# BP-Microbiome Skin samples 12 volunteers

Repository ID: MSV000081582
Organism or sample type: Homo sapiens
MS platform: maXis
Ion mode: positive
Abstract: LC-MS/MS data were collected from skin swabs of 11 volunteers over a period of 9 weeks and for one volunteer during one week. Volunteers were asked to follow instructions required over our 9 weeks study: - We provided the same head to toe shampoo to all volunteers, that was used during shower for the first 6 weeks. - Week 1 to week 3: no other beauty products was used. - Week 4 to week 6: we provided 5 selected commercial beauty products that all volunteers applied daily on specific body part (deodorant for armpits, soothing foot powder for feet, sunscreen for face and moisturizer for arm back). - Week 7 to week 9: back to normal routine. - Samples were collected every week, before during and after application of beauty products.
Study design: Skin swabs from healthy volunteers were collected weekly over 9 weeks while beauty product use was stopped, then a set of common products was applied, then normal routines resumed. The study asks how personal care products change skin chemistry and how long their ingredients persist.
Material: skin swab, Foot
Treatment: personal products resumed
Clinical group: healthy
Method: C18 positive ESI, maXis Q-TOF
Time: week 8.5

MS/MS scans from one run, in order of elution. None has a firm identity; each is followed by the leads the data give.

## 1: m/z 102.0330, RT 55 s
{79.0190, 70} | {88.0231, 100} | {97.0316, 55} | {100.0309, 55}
Best ion formula, uncertain: C7H4N+. May be an in-source fragment. Some main peaks are unassigned, so the spectrum may be mixed.

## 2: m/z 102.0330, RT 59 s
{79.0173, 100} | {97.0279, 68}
Best ion formula, uncertain: C7H4N+. May be an in-source fragment. Some main peaks are unassigned, so the spectrum may be mixed.

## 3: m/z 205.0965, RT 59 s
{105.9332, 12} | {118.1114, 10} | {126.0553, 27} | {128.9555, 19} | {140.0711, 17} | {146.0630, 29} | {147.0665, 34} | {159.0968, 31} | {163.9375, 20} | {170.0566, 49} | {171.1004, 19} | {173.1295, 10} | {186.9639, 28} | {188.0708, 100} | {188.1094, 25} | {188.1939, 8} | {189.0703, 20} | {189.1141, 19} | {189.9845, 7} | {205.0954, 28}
Losses from the precursor: NH3 to 188.0708. Ion C11H13N2O2+, likely [M+H]+ of C11H12N2O2; structure open.

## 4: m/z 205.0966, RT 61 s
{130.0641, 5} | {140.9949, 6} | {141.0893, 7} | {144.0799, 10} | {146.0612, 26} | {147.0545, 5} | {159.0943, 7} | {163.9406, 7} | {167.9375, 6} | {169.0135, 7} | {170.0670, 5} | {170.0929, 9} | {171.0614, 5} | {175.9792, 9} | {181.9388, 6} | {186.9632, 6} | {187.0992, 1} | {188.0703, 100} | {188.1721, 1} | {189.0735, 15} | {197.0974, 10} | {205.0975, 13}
Losses from the precursor: NH3 to 188.0703. [M+H]+ of C11H12N2O2, probably Tryptophan, NC(Cc1c[nH]c2ccccc12)C(=O)O. Class: Indoles and derivatives. This scan alone may not settle the call.
Ranked candidates for C11H12N2O2 [M+H]+: Tryptophan, NC(Cc1c[nH]c2ccccc12)C(=O)O 0.79 | not listed 0.21

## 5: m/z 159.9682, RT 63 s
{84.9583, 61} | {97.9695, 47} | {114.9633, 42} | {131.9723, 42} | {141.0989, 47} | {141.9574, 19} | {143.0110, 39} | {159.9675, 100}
Likely inorganic or metal-containing ion. This scan alone may not settle the call.

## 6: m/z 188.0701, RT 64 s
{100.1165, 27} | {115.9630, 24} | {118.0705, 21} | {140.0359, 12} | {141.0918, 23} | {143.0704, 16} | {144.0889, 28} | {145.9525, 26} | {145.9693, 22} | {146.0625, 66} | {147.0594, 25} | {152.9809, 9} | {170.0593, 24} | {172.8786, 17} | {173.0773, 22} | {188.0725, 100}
Losses from the precursor: H2O to 170.0593. No confident formula. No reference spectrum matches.

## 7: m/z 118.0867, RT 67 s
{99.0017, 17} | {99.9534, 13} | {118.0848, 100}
Best ion formula, uncertain: C5H12NO2+.

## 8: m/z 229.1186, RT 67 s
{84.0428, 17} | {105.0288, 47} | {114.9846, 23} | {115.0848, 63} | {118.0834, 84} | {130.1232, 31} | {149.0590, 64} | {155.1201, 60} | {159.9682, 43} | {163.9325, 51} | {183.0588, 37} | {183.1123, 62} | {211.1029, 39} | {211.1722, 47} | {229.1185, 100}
Losses from the precursor: CH2O2 to 183.1123. Best ion formula, uncertain: C10H17N2O4+. This scan alone may not settle the call.

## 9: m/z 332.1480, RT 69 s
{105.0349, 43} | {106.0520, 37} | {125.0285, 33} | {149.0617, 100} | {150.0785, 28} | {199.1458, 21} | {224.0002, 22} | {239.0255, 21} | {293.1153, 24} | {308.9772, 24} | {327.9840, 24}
Best ion formula, uncertain: C18H22NO5+. This scan alone may not settle the call. Some main peaks are unassigned, so the spectrum may be mixed.

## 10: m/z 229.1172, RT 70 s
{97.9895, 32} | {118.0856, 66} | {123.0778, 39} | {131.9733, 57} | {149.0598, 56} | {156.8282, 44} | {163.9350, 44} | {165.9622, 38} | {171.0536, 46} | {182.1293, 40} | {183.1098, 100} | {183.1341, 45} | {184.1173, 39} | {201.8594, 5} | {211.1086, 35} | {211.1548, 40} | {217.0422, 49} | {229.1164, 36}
Ion formula C10H17N2O4+; adduct and structure open. This scan alone may not settle the call.

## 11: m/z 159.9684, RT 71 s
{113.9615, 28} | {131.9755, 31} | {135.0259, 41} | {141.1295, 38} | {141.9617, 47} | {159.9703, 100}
Best ion formula, uncertain: C4H2NO4S+. This scan alone may not settle the call.

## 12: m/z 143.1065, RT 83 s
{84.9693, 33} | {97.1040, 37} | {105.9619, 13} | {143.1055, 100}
Ion C8H15O2+, likely [M+H]+ of C8H14O2; structure open.

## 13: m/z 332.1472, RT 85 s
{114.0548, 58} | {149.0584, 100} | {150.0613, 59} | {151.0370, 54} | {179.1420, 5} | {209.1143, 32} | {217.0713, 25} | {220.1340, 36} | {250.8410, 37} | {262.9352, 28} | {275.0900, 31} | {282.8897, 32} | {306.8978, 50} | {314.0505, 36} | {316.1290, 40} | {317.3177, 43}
Best ion formula, uncertain: C18H22NO5+. This scan alone may not settle the call.

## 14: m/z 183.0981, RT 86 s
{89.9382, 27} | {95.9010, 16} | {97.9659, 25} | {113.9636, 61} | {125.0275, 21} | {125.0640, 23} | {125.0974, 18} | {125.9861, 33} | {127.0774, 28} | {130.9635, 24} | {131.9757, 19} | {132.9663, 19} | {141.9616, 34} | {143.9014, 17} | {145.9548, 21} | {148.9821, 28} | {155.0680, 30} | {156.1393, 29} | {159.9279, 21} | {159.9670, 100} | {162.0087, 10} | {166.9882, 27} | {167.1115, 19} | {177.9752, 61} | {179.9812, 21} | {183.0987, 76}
Likely inorganic or metal-containing ion. This scan alone may not settle the call.

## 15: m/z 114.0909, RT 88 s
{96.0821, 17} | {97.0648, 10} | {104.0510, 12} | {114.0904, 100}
Losses from the precursor: NH3 to 97.0648. Ion C6H12NO+, likely [M+H]+ of C6H11NO; structure open.
